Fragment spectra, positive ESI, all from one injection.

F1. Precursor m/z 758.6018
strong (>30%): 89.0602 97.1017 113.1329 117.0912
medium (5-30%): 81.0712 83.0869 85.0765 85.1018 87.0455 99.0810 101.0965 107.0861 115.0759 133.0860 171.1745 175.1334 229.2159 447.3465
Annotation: C39H84NO12+; most likely C39H80O12 as [M+NH4]+. No structure assigned. Likely class: Organooxygen compounds. RT 5.9 min.
Candidates for C39H80O12 [M+NH4]+, with the chance of each: CCCCCCCCOCC(C)OCC(C)OCC(C)OCC(C)OCC(C)OCC(C)OCC(C)OCC(C)OCC(C)OCCOCCO (in silico) 0.12; none of these 0.88
Peaks: 85.1018: C6H13+; 89.0602: C4H9O2+; 97.1017: C7H13+; 99.0810: C6H11O+; 101.0965: C6H13O+; 107.0861: C8H11+; 113.1329: C8H17+; 115.0759: C6H11O2+; 117.0912: C6H13O2+; 171.1745: C11H23O+; 175.1334: C9H19O3+; 229.2159: C14H29O2+

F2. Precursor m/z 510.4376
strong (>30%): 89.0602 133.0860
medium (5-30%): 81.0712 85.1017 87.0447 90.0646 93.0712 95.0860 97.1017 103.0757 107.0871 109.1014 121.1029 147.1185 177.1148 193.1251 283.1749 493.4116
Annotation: C27H60NO7+; most likely C27H56O7 as [M+NH4]+. No structure assigned. A better scan would help confirm this. RT 5.9 min.
Candidates for C27H56O7 [M+NH4]+, with the chance of each: CCCCCCCCCCCCCCCOCCOCCOCCOCCOCCOCCO 0.41; none of these 0.59
Peaks: 85.1017: C6H13+; 87.0447: C4H7O2+; 95.0860: C7H11+; 97.1017: C7H13+; 103.0757: C5H11O2+; 109.1014: C8H13+; 283.1749: C12H27O7+; 493.4116: C27H57O7+

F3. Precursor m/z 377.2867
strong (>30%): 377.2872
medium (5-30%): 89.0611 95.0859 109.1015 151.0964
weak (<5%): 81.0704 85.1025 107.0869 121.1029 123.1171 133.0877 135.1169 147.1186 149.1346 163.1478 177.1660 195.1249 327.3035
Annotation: Low-mass fragments fit 163.1478 C12H19+, 151.0964 C6H15O4+, 135.1169 C10H15+, 123.1171 C9H15+, 109.1015 C8H13+, 95.0859 C7H11+, 81.0704 C6H9+. RT 6.0 min.

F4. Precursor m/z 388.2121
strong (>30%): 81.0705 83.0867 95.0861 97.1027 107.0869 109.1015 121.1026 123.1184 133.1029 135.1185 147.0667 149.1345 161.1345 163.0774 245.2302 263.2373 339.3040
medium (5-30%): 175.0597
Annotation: Tentative composition C22H30NO5+. RT 6.1 min.

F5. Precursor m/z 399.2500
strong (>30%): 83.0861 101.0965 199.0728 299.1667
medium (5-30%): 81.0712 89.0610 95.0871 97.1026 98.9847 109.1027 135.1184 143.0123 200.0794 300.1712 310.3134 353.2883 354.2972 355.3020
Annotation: [M+H]+ of C18H39O7P; probably Tri(butoxyethyl)phosphate, CCCCOCCOP(=O)(OCCOCCCC)OCCOCCCC or a near isomer. Likely class: Organic phosphoric acids and derivatives. A better scan would help confirm this. RT 6.1 min.
Candidates for C18H39O7P [M+H]+, with the chance of each: Tri(butoxyethyl)phosphate, CCCCOCCOP(=O)(OCCOCCCC)OCCOCCCC 0.48; tris[2-(2-methylpropoxy)ethyl] phosphate, CC(C)COCCOP(=O)(OCCOCC(C)C)OCCOCC(C)C 0.03; none of these 0.49
Peaks: 83.0861: C6H11+; 98.9847: H4O4P+; 101.0965: C6H13O+; 199.0728: C6H16O5P+

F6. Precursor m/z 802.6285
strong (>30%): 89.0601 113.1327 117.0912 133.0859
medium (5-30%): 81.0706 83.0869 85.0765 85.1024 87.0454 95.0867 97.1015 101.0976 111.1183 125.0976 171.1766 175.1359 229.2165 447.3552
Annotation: C41H88NO13+; most likely C41H84O13 as [M+NH4]+. No structure assigned. A better scan would help confirm this. RT 5.9 min.
Candidates for C41H84O13 [M+NH4]+, with the chance of each: CCCCCCCCCCOCC(C)OCC(C)OCC(C)OCC(C)OCC(C)OCC(C)OCC(C)OCCOCCOCCOCCOCCO (in silico) 0.13; none of these 0.87
Peaks: 81.0706: C6H9+; 89.0601: C4H9O2+; 97.1015: C7H13+; 113.1327: C8H17+; 117.0912: C6H13O2+; 175.1359: C12H17N+•; 229.2165: C14H29O2+

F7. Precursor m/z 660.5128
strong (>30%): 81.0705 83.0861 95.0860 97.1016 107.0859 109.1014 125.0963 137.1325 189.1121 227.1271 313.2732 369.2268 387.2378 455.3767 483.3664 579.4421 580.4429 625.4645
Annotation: Low-mass fragments fit 137.1325 C10H17+, 109.1014 C8H13+, 107.0859 C8H11+, 97.1016 C7H13+, 95.0860 C7H11+, 83.0861 C6H11+, 81.0705 C6H9+. RT 6.0 min.

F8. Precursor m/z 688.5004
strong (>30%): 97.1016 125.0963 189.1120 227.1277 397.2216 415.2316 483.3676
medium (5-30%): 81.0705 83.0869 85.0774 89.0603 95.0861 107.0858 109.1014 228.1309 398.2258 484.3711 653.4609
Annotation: Tentative composition C37H70NO10+. RT 6.0 min.
Peaks: 81.0705: C6H9+; 95.0861: C7H11+; 97.1016: C7H13+; 107.0858: C8H11+; 109.1014: C8H13+; 189.1120: C9H17O4+; 227.1277: C12H19O4+; 415.2316: C21H35O8+; 483.3676: C28H51O6+; 653.4609: C37H65O9+

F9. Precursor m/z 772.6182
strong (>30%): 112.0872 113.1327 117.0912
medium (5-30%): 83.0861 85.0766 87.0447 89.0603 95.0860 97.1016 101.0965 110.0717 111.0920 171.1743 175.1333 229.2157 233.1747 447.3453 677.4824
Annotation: C40H86NO12+; most likely C40H82O12 as [M+NH4]+. No structure assigned. Likely class: Organooxygen compounds. RT 6.0 min.
Peaks: 83.0861: C6H11+; 87.0447: C4H7O2+; 89.0603: C4H9O2+; 95.0860: C7H11+; 97.1016: C7H13+; 101.0965: C6H13O+; 113.1327: C8H17+; 117.0912: C6H13O2+; 171.1743: C11H23O+; 175.1333: C9H19O3+; 229.2157: C14H29O2+; 233.1747: C12H25O4+

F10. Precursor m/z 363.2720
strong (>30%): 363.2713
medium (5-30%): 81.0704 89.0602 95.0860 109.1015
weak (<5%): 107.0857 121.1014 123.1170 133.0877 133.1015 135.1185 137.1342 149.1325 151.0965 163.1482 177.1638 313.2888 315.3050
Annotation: Low-mass fragments fit 163.1482 C12H19+, 151.0965 C6H15O4+, 149.1325 C11H17+, 123.1170 C9H15+, 109.1015 C8H13+, 107.0857 C8H11+, 95.0860 C7H11+, 89.0602 C4H9O2+, 81.0704 C6H9+. RT 5.9 min.

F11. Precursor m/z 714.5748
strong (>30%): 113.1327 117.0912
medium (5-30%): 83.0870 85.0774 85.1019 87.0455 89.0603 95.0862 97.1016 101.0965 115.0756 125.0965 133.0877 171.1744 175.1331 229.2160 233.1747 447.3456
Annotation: C37H80NO11+; most likely C37H76O11 as [M+NH4]+. No structure assigned. Likely class: Organooxygen compounds. RT 6.0 min.
Peaks: 85.1019: C6H13+; 95.0862: C7H11+; 97.1016: C7H13+; 101.0965: C6H13O+; 113.1327: C8H17+; 115.0756: C6H11O2+; 117.0912: C6H13O2+; 171.1744: C11H23O+; 175.1331: C9H19O3+; 229.2160: C14H29O2+; 233.1747: C12H25O4+

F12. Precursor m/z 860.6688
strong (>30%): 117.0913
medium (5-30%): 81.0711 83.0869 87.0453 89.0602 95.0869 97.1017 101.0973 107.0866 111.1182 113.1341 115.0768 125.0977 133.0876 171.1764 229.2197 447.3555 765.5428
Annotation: Tentative composition C44H94NO14+. A better scan would help confirm this. RT 6.0 min.

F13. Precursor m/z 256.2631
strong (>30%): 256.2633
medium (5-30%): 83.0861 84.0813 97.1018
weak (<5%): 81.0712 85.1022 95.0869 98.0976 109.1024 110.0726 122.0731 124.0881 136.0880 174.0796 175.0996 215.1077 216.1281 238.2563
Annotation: The ion is C16H34NO+. RT 6.0 min.

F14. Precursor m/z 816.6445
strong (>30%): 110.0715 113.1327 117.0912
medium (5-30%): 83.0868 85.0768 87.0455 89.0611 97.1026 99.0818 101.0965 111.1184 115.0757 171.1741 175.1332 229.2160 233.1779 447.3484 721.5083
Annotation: C42H90NO13+; most likely C42H86O13 as [M+NH4]+. No structure assigned. RT 6.0 min.
Candidates for C42H86O13 [M+NH4]+, with the chance of each: CCCCCCCCOCC(C)OCC(C)OCC(C)OCC(C)OCC(C)OCC(C)OCC(C)OCC(C)OCC(C)OCC(C)OCCOCCO (in silico) 0.10; none of these 0.90
Peaks: 101.0965: C6H13O+; 113.1327: C8H17+; 115.0757: C6H11O2+; 117.0912: C6H13O2+; 171.1741: C11H23O+; 175.1332: C9H19O3+; 229.2160: C14H29O2+; 233.1779: C15H23NO+•; 447.3484: C28H47O4+

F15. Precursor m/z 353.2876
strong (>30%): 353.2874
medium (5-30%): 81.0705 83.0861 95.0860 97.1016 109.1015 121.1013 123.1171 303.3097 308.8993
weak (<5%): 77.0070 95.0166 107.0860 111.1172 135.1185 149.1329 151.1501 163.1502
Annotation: Low-mass fragments fit 149.1329 C11H17+, 123.1171 C9H15+, 111.1172 C8H15+, 109.1015 C8H13+, 107.0860 C8H11+, 97.1016 C7H13+, 95.0860 C7H11+, 83.0861 C6H11+, 81.0705 C6H9+. RT 6.0 min.

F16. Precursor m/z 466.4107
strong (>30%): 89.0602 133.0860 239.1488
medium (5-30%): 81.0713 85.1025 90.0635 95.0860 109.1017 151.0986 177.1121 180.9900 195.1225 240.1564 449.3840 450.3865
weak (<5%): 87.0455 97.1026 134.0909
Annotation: Tentatively CCCCCCCCCCCCCCCOCCOCCOCCOCCOCCO or a related isomer (C25H52O6, [M+NH4]+). Likely class: Organooxygen compounds. RT 5.9 min.
Candidates for C25H52O6 [M+NH4]+, with the chance of each: CCCCCCCCCCCCCCCOCCOCCOCCOCCOCCO 0.52; none of these 0.48
Peaks: 95.0860: C7H11+; 109.1017: C8H13+; 195.1225: C8H19O5+; 239.1488: C10H23O6+; 449.3840: C25H53O6+

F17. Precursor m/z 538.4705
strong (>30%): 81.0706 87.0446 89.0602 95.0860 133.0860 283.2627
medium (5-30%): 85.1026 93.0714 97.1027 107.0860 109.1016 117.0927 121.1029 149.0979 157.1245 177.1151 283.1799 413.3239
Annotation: Low-mass fragments fit 109.1016 C8H13+, 107.0860 C8H11+, 95.0860 C7H11+, 89.0602 C4H9O2+, 87.0446 C4H7O2+. RT 5.9 min.

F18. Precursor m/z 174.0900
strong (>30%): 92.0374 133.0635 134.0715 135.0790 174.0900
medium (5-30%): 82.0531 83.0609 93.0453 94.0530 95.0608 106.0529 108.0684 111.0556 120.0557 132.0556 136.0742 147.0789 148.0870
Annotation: Low-mass fragments fit 134.0715 C7H8N3+, 132.0556 C7H6N3+, 120.0557 C6H6N3+, 95.0608 C5H7N2+. RT 6.0 min.

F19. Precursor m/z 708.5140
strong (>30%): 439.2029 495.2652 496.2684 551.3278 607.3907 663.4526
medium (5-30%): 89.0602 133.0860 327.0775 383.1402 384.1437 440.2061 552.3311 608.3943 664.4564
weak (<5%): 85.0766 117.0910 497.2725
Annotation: Low-mass fragments fit 89.0602 C4H9O2+. RT 6.0 min.

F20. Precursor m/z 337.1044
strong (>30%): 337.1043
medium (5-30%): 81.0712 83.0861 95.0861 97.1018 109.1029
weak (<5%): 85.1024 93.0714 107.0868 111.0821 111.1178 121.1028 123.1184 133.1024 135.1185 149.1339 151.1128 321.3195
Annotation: The ion is C18H18NaO5+. This ion alone may not settle the call. RT 6.0 min.

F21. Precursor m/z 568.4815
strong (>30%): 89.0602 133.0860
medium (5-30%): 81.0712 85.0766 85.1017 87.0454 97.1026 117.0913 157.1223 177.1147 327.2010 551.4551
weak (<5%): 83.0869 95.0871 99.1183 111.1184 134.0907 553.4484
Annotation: Low-mass fragments fit 157.1223 C9H17O2+, 117.0913 C6H13O2+, 89.0602 C4H9O2+, 85.1017 C6H13+, 85.0766 C4H9N2+. RT 6.0 min.

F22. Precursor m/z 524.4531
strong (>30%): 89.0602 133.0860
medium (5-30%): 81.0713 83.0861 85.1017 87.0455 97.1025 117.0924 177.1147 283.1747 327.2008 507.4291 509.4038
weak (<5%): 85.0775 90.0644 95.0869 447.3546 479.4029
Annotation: Tentative composition C28H62NO7+. RT 6.0 min.
Peaks: 83.0861: C6H11+; 85.1017: C6H13+; 283.1747: C12H27O7+

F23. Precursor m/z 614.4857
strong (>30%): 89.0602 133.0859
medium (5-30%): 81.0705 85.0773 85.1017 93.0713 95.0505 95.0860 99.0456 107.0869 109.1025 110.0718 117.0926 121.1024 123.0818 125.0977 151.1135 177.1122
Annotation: C31H68NO10+; most likely C31H64O10 as [M+NH4]+. No structure assigned. A better scan would help confirm this. RT 6.0 min.
Candidates for C31H64O10 [M+NH4]+, with the chance of each: CCCCCCCCCCCCCOCCOCCOCCOCCOCCOCCOCCOCCOCCO 0.34; CC(C)CCCCCCCCCCOCCOCCOCCOCCOCCOCCOCCOCCOCCO 0.09; none of these 0.57
Peaks: 81.0705: C6H9+; 85.1017: C6H13+; 89.0602: C4H9O2+; 95.0860: C7H11+; 177.1122: C8H17O4+

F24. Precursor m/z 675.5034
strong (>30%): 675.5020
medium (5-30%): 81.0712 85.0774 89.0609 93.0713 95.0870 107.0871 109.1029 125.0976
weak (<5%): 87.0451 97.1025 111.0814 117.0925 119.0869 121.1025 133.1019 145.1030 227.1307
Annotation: Tentative composition C35H72NaO10+. This ion alone may not settle the call. RT 6.0 min.

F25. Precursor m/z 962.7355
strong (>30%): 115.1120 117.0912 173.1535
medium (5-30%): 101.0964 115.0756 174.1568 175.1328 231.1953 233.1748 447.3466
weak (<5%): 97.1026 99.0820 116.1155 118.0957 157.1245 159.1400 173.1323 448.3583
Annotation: Tentative composition C49H104NO16+. RT 6.0 min.
Candidates for C49H100O16 [M+NH4]+, with the chance of each: CCCCOCC(C)OCC(C)OCC(C)OCC(C)OCC(C)OCC(C)OCC(C)OCC(C)OCC(C)OCC(C)OCC(C)OCC(C)OCC(C)OCC(C)OCC(C)O (in silico) 0.13; none of these 0.87
Peaks: 101.0964: C6H13O+; 115.0756: C6H11O2+; 115.1120: C7H15O+; 117.0912: C6H13O2+; 173.1535: C10H21O2+; 175.1328: C9H19O3+; 231.1953: C13H27O3+; 233.1748: C12H25O4+; 447.3466: C28H47O4+

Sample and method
Listed for the study as a whole: Homo sapiens, environmental samples
Acquired on: Orbitrap (Q-Exactive)
Study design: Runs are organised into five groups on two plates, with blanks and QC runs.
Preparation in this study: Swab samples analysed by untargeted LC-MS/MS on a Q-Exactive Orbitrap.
Material: swab
